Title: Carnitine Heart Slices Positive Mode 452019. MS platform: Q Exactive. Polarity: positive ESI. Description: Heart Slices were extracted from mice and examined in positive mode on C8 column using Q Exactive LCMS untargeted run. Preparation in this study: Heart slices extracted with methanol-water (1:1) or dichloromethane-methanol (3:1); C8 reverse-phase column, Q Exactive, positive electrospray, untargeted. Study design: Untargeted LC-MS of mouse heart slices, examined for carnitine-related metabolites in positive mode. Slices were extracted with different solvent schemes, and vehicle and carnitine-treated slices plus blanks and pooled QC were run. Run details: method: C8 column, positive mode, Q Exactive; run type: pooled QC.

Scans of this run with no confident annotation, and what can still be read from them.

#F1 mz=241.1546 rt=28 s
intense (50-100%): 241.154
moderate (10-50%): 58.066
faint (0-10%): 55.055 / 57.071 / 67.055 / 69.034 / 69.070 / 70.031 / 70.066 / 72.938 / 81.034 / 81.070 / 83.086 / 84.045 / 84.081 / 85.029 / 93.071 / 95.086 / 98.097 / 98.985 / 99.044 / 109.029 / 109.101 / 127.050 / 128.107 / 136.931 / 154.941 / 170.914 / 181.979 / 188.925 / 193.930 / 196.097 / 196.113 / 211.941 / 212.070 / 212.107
Ion formula probably C12H21N2O3+. This scan alone may not settle the call.
Assigned peaks: 55.055 = C4H7+; 57.071 = C4H9+; 58.066 = C3H8N+; 67.055 = C5H7+; 69.034 = C4H5O+; 69.070 = C5H9+; 70.066 = C4H8N+; 81.034 = C5H5O+; 81.070 = C6H9+; 83.086 = C6H11+; 84.045 = C4H6NO+; 84.081 = C5H10N+; 85.029 = C4H5O2+; 93.071 = C7H9+; 95.086 = C7H11+; 98.097 = C6H12N+; 99.044 = C5H7O2+; 109.029 = C6H5O2+; 109.101 = C8H13+; 127.050 = C5H7N2O2+; 128.107 = C7H14NO+; 196.097 = C10H14NO3+ loss of C2H7N; 241.154 = C12H21N2O3+ (precursor)

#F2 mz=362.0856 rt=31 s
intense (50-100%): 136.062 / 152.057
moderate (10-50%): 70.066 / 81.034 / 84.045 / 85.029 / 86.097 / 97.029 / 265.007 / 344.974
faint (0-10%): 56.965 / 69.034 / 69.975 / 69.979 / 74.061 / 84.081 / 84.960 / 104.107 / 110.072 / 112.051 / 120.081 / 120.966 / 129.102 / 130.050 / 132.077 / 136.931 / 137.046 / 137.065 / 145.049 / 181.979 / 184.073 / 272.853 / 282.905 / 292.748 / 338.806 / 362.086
Likely formula C11H16N5O7P ([M+H]+, ion C11H17N5O7P+).
Assigned peaks: 70.066 = C4H8N+; 81.034 = C5H5O+; 84.045 = C4H6NO+; 84.081 = C5H10N+; 85.029 = C4H5O2+; 86.097 = C5H12N+; 97.029 = C5H5O2+; 130.050 = C5H8NO3+; 136.062 = C5H6N5+; 145.049 = C6H9O4+; 362.086 = C11H17N5O7P+ (precursor)
Chance of each structure for C11H16N5O7P [M+H]+: COP(=O)(O)OCC1OC(n2cnc3c(N)ncnc32)C(O)C1O (0.30); COP(=O)(O)OC1C(CO)OC(n2cnc3c(N)ncnc32)C1O (0.04); not listed (0.66)

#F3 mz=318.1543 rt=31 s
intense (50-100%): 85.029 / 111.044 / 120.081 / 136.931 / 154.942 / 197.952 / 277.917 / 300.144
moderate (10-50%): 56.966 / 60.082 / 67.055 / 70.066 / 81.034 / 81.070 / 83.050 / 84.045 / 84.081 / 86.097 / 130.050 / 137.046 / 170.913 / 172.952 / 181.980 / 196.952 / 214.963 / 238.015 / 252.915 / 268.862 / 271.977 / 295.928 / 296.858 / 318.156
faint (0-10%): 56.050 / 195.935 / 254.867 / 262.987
Ion formula probably C14H24NO7+.
Assigned peaks: 56.050 = C3H6N+; 60.082 = C3H10N+; 67.055 = C5H7+; 70.066 = C4H8N+; 81.034 = C5H5O+; 81.070 = C6H9+; 83.050 = C5H7O+; 84.045 = C4H6NO+; 84.081 = C5H10N+; 85.029 = C4H5O2+; 86.097 = C5H12N+; 111.044 = C6H7O2+; 120.081 = C8H10N+; 130.050 = C5H8NO3+; 137.046 = C4H9O5+; 300.144 = C14H22NO6+ loss of H2O; 318.156 = C14H24NO7+ (precursor)

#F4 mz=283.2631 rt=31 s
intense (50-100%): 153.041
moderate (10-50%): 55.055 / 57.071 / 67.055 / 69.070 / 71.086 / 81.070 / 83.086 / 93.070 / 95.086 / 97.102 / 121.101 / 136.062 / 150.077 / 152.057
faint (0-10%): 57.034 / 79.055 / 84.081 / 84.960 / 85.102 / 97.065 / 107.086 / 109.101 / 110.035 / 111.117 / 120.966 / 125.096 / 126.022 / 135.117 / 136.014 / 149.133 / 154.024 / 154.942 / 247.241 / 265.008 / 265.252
Composition C18H35O2+; not identified further.
Assigned peaks: 55.055 = C4H7+; 57.034 = C3H5O+; 57.071 = C4H9+; 67.055 = C5H7+; 69.070 = C5H9+; 71.086 = C5H11+; 79.055 = C6H7+; 81.070 = C6H9+; 83.086 = C6H11+; 85.102 = C6H13+; 93.070 = C7H9+; 95.086 = C7H11+; 97.065 = C6H9O+; 97.102 = C7H13+; 107.086 = C8H11+; 109.101 = C8H13+; 111.117 = C8H15+; 121.101 = C9H13+; 125.096 = C8H13O+; 135.117 = C10H15+; 149.133 = C11H17+; 265.252 = C18H33O+ loss of H2O

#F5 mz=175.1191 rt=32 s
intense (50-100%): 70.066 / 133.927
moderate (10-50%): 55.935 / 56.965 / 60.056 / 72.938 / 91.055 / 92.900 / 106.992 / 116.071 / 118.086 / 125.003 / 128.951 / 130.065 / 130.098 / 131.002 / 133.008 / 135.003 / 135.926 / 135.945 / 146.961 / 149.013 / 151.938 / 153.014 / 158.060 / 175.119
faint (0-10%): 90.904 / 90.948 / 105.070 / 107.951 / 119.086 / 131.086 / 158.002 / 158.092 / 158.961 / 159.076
Tentatively Arginine, NC(N)=NCCCC(N)C(=O)O or a related isomer (C6H14N4O2, [M+H]+). Some main peaks are unassigned, so the spectrum may be mixed.

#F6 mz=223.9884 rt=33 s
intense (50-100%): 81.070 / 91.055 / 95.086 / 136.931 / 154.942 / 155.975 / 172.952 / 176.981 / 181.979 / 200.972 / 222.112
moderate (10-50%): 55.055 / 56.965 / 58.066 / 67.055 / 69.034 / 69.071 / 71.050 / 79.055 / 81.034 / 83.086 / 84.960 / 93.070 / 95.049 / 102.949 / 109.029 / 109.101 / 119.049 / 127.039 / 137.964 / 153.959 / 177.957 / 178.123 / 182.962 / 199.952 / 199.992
Likely inorganic or metal-containing ion. This scan alone may not settle the call.

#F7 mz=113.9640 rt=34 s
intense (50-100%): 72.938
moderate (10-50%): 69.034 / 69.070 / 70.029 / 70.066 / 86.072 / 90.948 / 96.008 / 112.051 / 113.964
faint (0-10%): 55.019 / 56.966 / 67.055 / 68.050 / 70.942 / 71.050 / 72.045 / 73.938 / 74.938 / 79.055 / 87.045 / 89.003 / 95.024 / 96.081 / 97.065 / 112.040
No annotation.

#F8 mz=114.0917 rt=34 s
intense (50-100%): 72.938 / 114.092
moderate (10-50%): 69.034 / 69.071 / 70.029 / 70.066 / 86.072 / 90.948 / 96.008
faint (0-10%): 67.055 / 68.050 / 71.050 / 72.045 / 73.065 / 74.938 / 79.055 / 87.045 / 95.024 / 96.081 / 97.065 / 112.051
Likely formula C6H11NO ([M+H]+, ion C6H12NO+).
